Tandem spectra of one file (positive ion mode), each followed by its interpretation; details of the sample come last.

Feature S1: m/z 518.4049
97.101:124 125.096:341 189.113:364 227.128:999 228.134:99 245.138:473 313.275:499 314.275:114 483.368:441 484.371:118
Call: Fragment formulas: 483.368 C28H51O6+, 313.275 C19H37O3+, 245.138 C12H21O5+, 227.128 C12H19O4+. Best ion formula, uncertain: C28H56NO7+. tR 463 s.

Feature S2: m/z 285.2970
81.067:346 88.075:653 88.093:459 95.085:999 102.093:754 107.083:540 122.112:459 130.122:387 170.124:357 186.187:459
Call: Not annotated. tR 462 s.

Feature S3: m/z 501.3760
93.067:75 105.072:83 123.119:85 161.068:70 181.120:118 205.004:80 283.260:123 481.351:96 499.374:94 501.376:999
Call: Best ion formula, uncertain: C26H54NaO7+. Another ion of the same compound would help confirm this. tR 437 s.

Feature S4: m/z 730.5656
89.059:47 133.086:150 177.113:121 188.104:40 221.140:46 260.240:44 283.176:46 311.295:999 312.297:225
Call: Fragment formulas: 311.295 C20H39O2+, 133.086 C6H13O3+. Best ion formula, uncertain: C37H80NO12+. tR 448 s.
Candidates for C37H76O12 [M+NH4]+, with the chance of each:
CCCCCCCCCCCCCCCOCCOCCOCCOCCOCCOCCOCCOCCOCCOCCOCCO (0.25)
none of these (0.75)

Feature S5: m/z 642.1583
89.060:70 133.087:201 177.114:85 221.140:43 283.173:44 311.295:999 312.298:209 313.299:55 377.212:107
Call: Low-mass fragments fit 133.087 C6H13O3+, 89.060 C4H9O2+. tR 442 s.

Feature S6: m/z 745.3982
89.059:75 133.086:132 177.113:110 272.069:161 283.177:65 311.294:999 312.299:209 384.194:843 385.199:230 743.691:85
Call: Composition C48H54N2NaO4+; not identified further. A better scan would help confirm this. tR 435 s.

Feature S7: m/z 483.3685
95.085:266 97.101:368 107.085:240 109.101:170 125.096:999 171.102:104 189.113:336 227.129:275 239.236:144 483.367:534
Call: Best ion formula, uncertain: C28H51O6+. May be an in-source fragment. tR 463 s.

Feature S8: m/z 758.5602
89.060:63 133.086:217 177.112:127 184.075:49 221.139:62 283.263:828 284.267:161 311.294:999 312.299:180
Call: Tentatively CCCCCCCCCCCCCCCC(=O)OCCOCCOCCOCCOCCOCCOCCOCCOCCOCCOCCO or a related isomer (C38H76O13, [M+NH4]+). tR 445 s.
Candidates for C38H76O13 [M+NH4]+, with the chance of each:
CCCCCCCCCCCCCCCC(=O)OCCOCCOCCOCCOCCOCCOCCOCCOCCOCCOCCO (0.63)
none of these (0.37)

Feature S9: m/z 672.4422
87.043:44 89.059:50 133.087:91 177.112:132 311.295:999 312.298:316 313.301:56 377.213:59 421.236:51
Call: Low-mass fragments fit 133.087 C6H13O3+, 89.059 C4H9O2+. tR 451 s.

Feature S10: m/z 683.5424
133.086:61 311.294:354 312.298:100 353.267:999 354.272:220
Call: Composition C38H76NaO8+; not identified further. A better scan would help confirm this. tR 429 s.

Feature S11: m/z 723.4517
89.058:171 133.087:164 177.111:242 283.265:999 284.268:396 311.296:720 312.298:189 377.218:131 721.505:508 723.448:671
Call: Low-mass fragments fit 133.087 C6H13O3+. tR 430 s.

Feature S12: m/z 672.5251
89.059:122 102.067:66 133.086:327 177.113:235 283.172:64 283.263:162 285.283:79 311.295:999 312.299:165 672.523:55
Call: Best ion formula, uncertain: C34H74NO11+. Likely class: Organooxygen compounds. tR 430 s.
Candidates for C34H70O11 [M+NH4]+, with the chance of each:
CCCCCCCCCCCCCCOCCOCCOCCOCCOCCOCCOCCOCCOCCOCCO (0.28)
CCCCCCCCCCCCCCC(O)COCCOCCOCCOCCOCCOCCOCCOCCOCCO (in silico) (0.03)
none of these (0.69)

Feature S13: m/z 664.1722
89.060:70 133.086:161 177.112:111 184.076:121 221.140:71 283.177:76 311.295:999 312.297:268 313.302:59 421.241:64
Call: Low-mass fragments fit 89.060 C4H9O2+. tR 441 s.

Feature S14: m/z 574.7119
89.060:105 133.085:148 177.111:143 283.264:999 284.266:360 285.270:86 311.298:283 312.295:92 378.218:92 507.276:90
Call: Low-mass fragments fit 89.060 C4H9O2+. tR 425 s.

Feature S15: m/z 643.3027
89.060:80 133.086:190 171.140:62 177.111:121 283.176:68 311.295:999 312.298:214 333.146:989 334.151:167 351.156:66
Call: Assigned ions: 351.156 C20H24NaO4+, 333.146 C20H22NaO3+. Composition C40H44NaO6+; not identified further. tR 425 s.

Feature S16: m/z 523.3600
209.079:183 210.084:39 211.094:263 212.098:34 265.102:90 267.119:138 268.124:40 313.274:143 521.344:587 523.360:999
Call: Main product ions: 211.094 C9H16NaO4+, 209.079 C9H14NaO4+. Composition C28H52NaO7+; not identified further. Likely class: Glycerolipids. tR 460 s.

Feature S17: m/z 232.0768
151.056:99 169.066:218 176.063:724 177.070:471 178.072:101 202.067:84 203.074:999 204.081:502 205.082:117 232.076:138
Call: Best ion formula, uncertain: C16H10NO+. May be an in-source fragment. tR 433 s.

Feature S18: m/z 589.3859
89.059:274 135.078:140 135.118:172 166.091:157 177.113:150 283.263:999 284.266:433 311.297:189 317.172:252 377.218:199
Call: Low-mass fragments fit 89.059 C4H9O2+. tR 426 s.

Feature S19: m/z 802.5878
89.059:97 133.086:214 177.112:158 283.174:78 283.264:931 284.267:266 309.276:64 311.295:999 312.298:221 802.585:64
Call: Main product ions: 311.295 C20H39O2+, 133.086 C6H13O3+. Tentatively CCCCCCCCCCCCCCCC(=O)OCCOCCOCCOCCOCCOCCOCCOCCOCCOCCOCCOCCO or a related isomer (C40H80O14, [M+NH4]+). tR 445 s.
Candidates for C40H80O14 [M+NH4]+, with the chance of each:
CCCCCCCCCCCCCCCC(=O)OCCOCCOCCOCCOCCOCCOCCOCCOCCOCCOCCOCCO (0.64)
none of these (0.36)

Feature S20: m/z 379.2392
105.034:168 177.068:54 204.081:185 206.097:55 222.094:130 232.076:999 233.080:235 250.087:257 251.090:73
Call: Composition C24H31N2O2+; not identified further. A better scan would help confirm this. Much of the strong signal is not assigned to this ion. tR 435 s.

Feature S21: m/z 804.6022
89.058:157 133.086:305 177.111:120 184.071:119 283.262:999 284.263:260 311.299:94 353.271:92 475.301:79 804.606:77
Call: Likely formula C40H82O14 ([M+NH4]+, ion C40H86NO14+). A better scan would help confirm this. tR 427 s.
Candidates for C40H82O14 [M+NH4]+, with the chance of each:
CCCCCCCCCCCCCCOCCOCCOCCOCCOCCOCCOCCOCCOCCOCCOCCOCCOCCO (0.29)
none of these (0.71)

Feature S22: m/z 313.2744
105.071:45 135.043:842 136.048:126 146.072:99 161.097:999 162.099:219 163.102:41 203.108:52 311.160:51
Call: Best ion formula, uncertain: C19H37O3+. A better scan would help confirm this. tR 429 s.

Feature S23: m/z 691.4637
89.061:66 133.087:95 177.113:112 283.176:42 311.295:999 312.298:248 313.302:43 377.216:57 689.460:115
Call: Best ion formula, uncertain: C36H67O12+. tR 463 s.
Candidates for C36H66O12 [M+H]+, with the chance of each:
Octoxynol-11, CC(C)(C)CC(C)(C)c1ccc(OCCOCCOCCOCCOCCOCCOCCOCCOCCOCCOCCO)cc1 (0.19)
CCCCCCCCOCCOCCOCCOCCOCCOCCOCCOCCOCCOCCOCCOc1ccccc1 (0.03)
none of these (0.78)

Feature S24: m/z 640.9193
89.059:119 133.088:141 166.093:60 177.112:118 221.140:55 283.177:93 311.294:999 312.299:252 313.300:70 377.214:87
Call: Low-mass fragments fit 89.059 C4H9O2+. tR 443 s.

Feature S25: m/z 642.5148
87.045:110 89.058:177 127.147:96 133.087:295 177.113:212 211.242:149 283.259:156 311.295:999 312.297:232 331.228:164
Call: Fragment formulas: 331.228 C21H31O3+, 311.295 C20H39O2+, 177.113 C8H17O4+, 133.087 C6H13O3+. Best ion formula, uncertain: C33H72NO10+. tR 450 s.
Candidates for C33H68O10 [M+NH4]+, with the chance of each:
CCCCCCCCCCCCCCCOCCOCCOCCOCCOCCOCCOCCOCCOCCO (0.13)
none of these (0.87)

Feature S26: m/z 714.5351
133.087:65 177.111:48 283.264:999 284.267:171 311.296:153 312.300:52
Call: Likely CCCCCCCCCCCCCCCC(=O)OCCOCCOCCOCCOCCOCCOCCOCCOCCOCCO or a close isomer (C36H72O12, [M+NH4]+). Likely class: Fatty Acyls. tR 446 s.
Candidates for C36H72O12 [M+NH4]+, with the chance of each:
CCCCCCCCCCCCCCCC(=O)OCCOCCOCCOCCOCCOCCOCCOCCOCCOCCO (0.72)
none of these (0.28)

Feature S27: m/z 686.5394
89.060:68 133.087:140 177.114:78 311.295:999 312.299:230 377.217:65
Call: Assigned ions: 311.295 C20H39O2+, 133.087 C6H13O3+, 89.060 C4H9O2+. Tentatively CCCCCCCCCCCCCCCOCCOCCOCCOCCOCCOCCOCCOCCOCCOCCO or a related isomer (C35H72O11, [M+NH4]+). tR 449 s.
Candidates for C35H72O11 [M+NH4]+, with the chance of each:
CCCCCCCCCCCCCCCOCCOCCOCCOCCOCCOCCOCCOCCOCCOCCO (0.53)
none of these (0.47)

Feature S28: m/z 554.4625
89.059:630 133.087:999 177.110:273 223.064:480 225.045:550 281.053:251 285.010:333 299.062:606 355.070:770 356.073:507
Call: Low-mass fragments fit 133.087 C6H13O3+, 89.059 C4H9O2+. tR 452 s.

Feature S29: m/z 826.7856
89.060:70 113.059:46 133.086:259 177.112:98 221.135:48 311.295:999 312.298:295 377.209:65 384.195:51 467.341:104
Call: Low-mass fragments fit 133.086 C6H13O3+, 89.060 C4H9O2+. tR 431 s.

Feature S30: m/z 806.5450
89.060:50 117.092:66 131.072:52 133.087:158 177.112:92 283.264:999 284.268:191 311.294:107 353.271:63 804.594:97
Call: Low-mass fragments fit 133.087 C6H13O3+, 117.092 C6H13O2+, 89.060 C4H9O2+. tR 427 s.

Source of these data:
Organism: Homo sapiens
Acquired on: maXis
Method: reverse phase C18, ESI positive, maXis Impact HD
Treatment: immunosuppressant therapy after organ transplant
Clinical group: transplant recipients, chronic illness
Material: hand skin swab
Time: lab visit
Extract: methanol 100%
Side: Left
Study: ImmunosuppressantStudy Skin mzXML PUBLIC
